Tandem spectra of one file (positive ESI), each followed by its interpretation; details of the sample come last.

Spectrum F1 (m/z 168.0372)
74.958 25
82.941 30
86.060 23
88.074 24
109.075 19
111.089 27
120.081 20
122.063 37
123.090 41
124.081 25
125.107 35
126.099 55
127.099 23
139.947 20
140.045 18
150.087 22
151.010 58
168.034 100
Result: Mass differences fit NH3 to 151.010. Retention time: 675 s.

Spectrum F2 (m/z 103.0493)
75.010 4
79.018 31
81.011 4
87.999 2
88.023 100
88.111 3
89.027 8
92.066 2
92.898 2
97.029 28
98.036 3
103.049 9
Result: Tentative composition C3H7N2O2+. A better scan would help confirm this. Much of the strong signal is not assigned to this ion. Retention time: 454 s.

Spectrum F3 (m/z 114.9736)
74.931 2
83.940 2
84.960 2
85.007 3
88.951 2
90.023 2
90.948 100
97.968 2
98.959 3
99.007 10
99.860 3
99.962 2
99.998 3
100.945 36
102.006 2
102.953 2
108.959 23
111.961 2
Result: Likely inorganic or metal-containing ion. Retention time: 900 s.

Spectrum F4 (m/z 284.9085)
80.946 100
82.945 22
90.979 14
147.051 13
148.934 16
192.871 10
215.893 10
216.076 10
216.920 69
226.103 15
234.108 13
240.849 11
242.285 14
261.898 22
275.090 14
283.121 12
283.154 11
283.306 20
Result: Tentative composition C8HN2O4S3+. Much of the strong signal is not assigned to this ion. Retention time: 875 s.

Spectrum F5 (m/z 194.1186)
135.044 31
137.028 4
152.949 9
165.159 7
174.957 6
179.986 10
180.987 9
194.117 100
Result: Tentative composition C11H16NO2+. A better scan would help confirm this. Retention time: 324 s.

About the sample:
Instrument: maXis
Preparation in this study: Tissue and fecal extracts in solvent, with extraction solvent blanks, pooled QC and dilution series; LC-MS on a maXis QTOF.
Run type: pooled QC
Data set: CalTech murine model autism study
